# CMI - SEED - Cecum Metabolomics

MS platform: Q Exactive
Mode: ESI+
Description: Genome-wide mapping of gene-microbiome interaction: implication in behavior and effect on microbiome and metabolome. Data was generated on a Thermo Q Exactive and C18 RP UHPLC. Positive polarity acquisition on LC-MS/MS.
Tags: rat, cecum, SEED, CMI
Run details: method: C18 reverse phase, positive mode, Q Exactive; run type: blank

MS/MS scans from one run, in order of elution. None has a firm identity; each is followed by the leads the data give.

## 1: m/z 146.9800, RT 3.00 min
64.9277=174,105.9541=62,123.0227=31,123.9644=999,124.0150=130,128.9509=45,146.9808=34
Likely inorganic or metal-containing ion. This scan alone may not settle the call. (p = 0.78)

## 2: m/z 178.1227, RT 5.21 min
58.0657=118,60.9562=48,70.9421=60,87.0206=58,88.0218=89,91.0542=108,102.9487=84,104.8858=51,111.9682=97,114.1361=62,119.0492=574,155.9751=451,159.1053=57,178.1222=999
Composition C11H16NO+; not identified further.

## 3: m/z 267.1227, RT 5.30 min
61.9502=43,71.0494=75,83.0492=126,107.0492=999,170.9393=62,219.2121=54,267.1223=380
Composition C14H19O5+; not identified further. This scan alone may not settle the call. (p = 0.97).
Peaks:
- 267.1223 C14H19O5+ precursor
- 107.0492 C7H7O+
- 83.0492 C5H7O+
- 71.0494 C4H7O+

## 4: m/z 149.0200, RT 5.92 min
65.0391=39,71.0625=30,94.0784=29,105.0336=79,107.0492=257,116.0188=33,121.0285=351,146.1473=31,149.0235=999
No confident formula. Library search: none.

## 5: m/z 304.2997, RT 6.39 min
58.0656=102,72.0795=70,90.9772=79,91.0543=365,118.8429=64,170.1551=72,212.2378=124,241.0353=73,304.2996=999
Composition C21H38N+; not identified further. Class: Benzene and substituted derivatives. This scan alone may not settle the call. (p = 0.98).
Peaks:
- 304.2996 C21H38N+ precursor
- 212.2378 C14H30N+ (loss of C7H8)
- 91.0543 C7H7+
- 58.0656 C3H8N+

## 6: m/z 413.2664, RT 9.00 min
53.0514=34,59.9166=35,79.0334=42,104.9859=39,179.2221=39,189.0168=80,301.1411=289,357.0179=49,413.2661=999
[M+Na]+ of C24H38O4; a weak lead is Dioctyl Phthalate, CCCCCCCCOC(=O)c1ccccc1C(=O)OCCCCCCCC or something close to it.

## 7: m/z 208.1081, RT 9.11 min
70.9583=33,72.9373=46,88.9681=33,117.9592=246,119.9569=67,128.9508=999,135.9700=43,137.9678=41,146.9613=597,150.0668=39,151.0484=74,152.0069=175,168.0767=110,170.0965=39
Ion formula probably C10H14N3O2+. Another ion of the same compound would help confirm this. Much of the strong signal is not assigned to this ion.

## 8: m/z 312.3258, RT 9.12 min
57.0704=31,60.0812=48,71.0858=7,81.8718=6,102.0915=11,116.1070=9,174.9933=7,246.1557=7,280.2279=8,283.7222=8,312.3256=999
Ion C20H42NO+, likely [M+H]+ of C20H41NO; structure open. (p = 0.84).
Peaks:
- 312.3256 C20H42NO+ precursor
- 116.1070 C6H14NO+
- 102.0915 C5H12NO+
- 71.0858 C5H11+
- 60.0812 C3H10N+
- 57.0704 C4H9+

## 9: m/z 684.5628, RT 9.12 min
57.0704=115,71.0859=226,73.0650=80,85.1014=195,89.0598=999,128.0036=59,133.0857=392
[M+NH4]+ of C36H74O10; a weak lead is CCCCCCCCCCCCCCCCCCOCCOCCOCCOCCOCCOCCOCCOCCOCCO or something close to it. (p = 0.67).
Candidates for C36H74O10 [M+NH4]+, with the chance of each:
- CCCCCCCCCCCCCCCCCCOCCOCCOCCOCCOCCOCCOCCOCCOCCO 0.67
- other 0.33
Peaks:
- 85.1014 C6H13+
- 73.0650 C4H9O+
- 71.0859 C5H11+
- 57.0704 C4H9+

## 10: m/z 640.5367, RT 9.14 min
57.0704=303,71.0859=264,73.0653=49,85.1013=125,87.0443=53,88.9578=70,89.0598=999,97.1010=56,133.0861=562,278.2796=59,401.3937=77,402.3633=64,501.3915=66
[M+NH4]+ of C34H70O9; a weak lead is CCCCCCCCCCCCCCCCCCOCCOCCOCCOCCOCCOCCOCCOCCO or something close to it. (p = 0.61).
Candidates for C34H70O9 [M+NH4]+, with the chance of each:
- CCCCCCCCCCCCCCCCCCOCCOCCOCCOCCOCCOCCOCCOCCO 0.61
- other 0.39
Peaks:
- 97.1010 C7H13+
- 87.0443 C4H7O2+
- 85.1013 C6H13+
- 73.0653 C4H9O+
- 71.0859 C5H11+
- 57.0704 C4H9+

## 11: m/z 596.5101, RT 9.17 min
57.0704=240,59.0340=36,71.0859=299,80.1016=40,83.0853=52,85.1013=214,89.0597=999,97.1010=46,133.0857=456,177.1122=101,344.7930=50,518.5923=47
Ion C32H70NO8+, likely [M+NH4]+ of C32H66O8; structure open. Class: Organooxygen compounds. (p = 0.85).
Candidates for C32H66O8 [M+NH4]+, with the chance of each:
- CCCCCCCCCCCCCCCCCCOCCOCCOCCOCCOCCOCCOCCO 0.49
- other 0.51
Peaks:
- 97.1010 C7H13+
- 85.1013 C6H13+
- 83.0853 C6H11+
- 71.0859 C5H11+
- 57.0704 C4H9+

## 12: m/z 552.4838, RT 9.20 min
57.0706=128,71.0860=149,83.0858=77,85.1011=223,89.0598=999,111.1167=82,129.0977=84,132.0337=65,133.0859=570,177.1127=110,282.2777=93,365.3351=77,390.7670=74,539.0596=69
[M+NH4]+ of C30H62O7; a weak lead is CCCCCCCCCCCCCCCCCCOCCOCCOCCOCCOCCOCCO or something close to it. (p = 0.63).
Candidates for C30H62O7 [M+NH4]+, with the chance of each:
- CCCCCCCCCCCCCCCCCCOCCOCCOCCOCCOCCOCCO 0.63
- other 0.37
Peaks:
- 282.2777 C18H36NO+
- 111.1167 C8H15+
- 85.1011 C6H13+
- 83.0858 C6H11+
- 71.0860 C5H11+
- 57.0706 C4H9+

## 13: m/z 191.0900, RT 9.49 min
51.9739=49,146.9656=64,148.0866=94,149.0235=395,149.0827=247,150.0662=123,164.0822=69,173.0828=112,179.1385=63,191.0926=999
Ion formula probably C9H11N4O+. (p = 0.85).
Peaks:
- 191.0926 C9H11N4O+ precursor
- 173.0828 C9H9N4+ (loss of H2O)
- 164.0822 C8H10N3O+ (loss of HCN)
- 150.0662 C7H8N3O+ (loss of C2H3N)
- 149.0827 C7H9N4+ (loss of C2H2O)
- 148.0866 C8H10N3+ (loss of HNCO)

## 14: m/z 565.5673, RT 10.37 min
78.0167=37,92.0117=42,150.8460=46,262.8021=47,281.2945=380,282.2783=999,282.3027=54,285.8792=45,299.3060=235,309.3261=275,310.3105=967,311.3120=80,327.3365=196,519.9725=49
Likely N-[2-(hexadecanoylamino)ethyl]octadecanamide, CCCCCCCCCCCCCCCCCC(=O)NCCNC(=O)CCCCCCCCCCCCCCC or a close isomer (C36H72N2O2, [M+H]+). Class: Fatty Acyls. (p = 0.73).
Candidates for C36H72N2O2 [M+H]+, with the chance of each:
- N-[2-(hexadecanoylamino)ethyl]octadecanamide, CCCCCCCCCCCCCCCCCC(=O)NCCNC(=O)CCCCCCCCCCCCCCC 0.73
- other 0.27
Peaks:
- 327.3365 C20H43N2O+
- 310.3105 C20H40NO+
- 309.3261 C20H41N2+
- 299.3060 C18H39N2O+
- 282.2783 C18H36NO+
- 281.2945 C18H37N2+
